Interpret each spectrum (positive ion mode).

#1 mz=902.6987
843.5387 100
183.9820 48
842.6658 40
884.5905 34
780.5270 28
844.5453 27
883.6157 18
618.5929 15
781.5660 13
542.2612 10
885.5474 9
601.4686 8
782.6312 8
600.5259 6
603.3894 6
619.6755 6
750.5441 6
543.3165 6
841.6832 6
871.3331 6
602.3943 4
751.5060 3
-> Best ion formula, uncertain: C54H97NO7P+. A better scan would help confirm this. Some main peaks are unassigned, so the spectrum may be mixed. Observed at 1425 s.

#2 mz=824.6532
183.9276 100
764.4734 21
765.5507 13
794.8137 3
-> Best ion formula, uncertain: C48H91NO7P+. Some main peaks are unassigned, so the spectrum may be mixed. Observed at 1379 s.

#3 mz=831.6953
183.9634 100 C2H3NO7P+
813.5675 33
801.9840 15
446.2671 14 C22H41NO6P+
447.2612 13 C21H40N2O6P+
802.6103 9
801.3746 8
772.4885 7
822.9388 5
616.5038 4
385.1744 4
184.8811 3
-> Tentatively the lipid SM 42:1;O3 (C47H95N2O7P, [M+H]+). A better scan would help confirm this. Confidence 0.68. Observed at 1367 s.

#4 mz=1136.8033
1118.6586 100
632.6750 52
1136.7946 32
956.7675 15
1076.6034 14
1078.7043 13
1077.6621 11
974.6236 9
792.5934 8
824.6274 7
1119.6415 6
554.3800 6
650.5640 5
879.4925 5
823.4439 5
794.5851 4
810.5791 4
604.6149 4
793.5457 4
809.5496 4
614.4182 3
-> Best ion formula, uncertain: C60H114NO18+. A better scan would help confirm this. Observed at 1421 s.

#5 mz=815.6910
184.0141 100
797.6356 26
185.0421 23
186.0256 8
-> Tentatively the lipid SM 42:2;O2 (C47H93N2O6P, [M+H]+). What was isolated is the M+2 isotope of that ion. Confidence 0.56. Observed at 1386 s.

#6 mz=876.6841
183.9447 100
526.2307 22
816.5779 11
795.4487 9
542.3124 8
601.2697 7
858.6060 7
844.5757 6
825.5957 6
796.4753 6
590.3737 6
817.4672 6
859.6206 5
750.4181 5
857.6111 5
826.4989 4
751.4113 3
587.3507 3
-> Best ion formula, uncertain: C52H95NO7P+. A better scan would help confirm this. Some main peaks are unassigned, so the spectrum may be mixed. Observed at 1432 s.

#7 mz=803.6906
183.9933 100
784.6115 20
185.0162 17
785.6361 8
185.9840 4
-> Best ion formula, uncertain: C46H94N2O6P+. What was isolated is the M+2 isotope of that ion. Observed at 1428 s.

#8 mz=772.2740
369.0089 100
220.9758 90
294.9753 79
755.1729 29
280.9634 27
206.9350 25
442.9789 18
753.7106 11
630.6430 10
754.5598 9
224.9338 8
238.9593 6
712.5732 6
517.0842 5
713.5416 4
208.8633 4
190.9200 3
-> Reads as siloxane background ion. A better scan would help confirm this. Confidence 0.93. Observed at 1424 s.

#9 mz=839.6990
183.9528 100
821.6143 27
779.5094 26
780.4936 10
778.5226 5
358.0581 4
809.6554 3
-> The ion is C49H96N2O6P+. A better scan would help confirm this. Some main peaks are unassigned, so the spectrum may be mixed. Observed at 1403 s.

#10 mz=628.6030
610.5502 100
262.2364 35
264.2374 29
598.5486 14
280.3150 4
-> The ion is C42H78NO2+. A better scan would help confirm this. Some main peaks are unassigned, so the spectrum may be mixed. Observed at 1415 s.

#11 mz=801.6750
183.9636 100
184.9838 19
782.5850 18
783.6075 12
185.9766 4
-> Best ion formula, uncertain: C46H92N2O6P+. What was isolated is the M+2 isotope of that ion. Observed at 1371 s.

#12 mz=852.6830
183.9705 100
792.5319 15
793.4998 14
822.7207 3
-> Best ion formula, uncertain: C50H95NO7P+. A better scan would help confirm this. Some main peaks are unassigned, so the spectrum may be mixed. Observed at 1448 s.

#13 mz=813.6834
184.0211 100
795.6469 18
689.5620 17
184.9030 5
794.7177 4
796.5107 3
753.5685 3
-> Best ion formula, uncertain: C47H94N2O6P+. A better scan would help confirm this. Some main peaks are unassigned, so the spectrum may be mixed. Observed at 1379 s.

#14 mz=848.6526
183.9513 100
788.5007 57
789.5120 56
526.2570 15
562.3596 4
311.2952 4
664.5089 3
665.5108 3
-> Best ion formula, uncertain: C50H91NO7P+. A better scan would help confirm this. Some main peaks are unassigned, so the spectrum may be mixed. Observed at 1366 s.

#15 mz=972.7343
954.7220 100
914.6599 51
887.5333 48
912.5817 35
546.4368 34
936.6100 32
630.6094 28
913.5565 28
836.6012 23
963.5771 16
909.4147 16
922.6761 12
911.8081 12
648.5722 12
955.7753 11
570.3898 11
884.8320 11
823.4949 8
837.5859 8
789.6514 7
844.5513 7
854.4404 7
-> Likely the lipid Hex2Cer 42:2;O2 (C54H101NO13, [M+H]+). Observed at 1385 s.

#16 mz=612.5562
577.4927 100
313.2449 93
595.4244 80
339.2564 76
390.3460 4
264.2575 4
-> Best ion formula, uncertain: C37H74NO5+. A better scan would help confirm this. Some main peaks are unassigned, so the spectrum may be mixed. Observed at 1387 s.

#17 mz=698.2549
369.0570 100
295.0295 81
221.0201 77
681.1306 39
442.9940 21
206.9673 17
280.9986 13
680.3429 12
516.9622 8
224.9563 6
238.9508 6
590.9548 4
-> Reads as siloxane background ion. A better scan would help confirm this. Confidence 0.93. Observed at 1376 s.

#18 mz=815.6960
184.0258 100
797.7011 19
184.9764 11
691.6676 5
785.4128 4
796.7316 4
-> The ion is C47H96N2O6P+. A better scan would help confirm this. Observed at 1439 s.

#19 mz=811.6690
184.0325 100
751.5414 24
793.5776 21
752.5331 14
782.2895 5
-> Best ion formula, uncertain: C47H92N2O6P+. A better scan would help confirm this. Observed at 1375 s.

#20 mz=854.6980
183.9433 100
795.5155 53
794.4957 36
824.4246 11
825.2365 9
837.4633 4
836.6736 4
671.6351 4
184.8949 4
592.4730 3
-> Best ion formula, uncertain: C50H97NO7P+. A better scan would help confirm this. Some main peaks are unassigned, so the spectrum may be mixed. Observed at 1452 s.

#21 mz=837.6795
654.6144 100 C42H81NNaO2+
778.6076 45 C44H86NNaO6P+ loss of C3H9N
146.9821 21 C2H5NaO4P+
632.6351 7 C42H82NO2+
837.6750 6 C47H95N2NaO6P+ (precursor)
655.6224 6
653.6009 5
779.6147 3
184.0738 3
-> Likely the lipid SM 42:1;O2 (C47H95N2O6P, [M+Na]+). Confidence 0.82. Observed at 1419 s.

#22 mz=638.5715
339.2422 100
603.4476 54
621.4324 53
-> Best ion formula, uncertain: C39H76NO5+. Some main peaks are unassigned, so the spectrum may be mixed. Observed at 1394 s.

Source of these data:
Sample origin: Homo sapiens
MS platform: LTQ Velos ETD
Study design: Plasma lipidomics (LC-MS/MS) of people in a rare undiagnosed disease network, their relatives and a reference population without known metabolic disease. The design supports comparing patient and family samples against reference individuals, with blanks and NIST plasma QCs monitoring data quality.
Material: blood plasma
Method: LC-MS/MS lipidomics positive mode
Clinical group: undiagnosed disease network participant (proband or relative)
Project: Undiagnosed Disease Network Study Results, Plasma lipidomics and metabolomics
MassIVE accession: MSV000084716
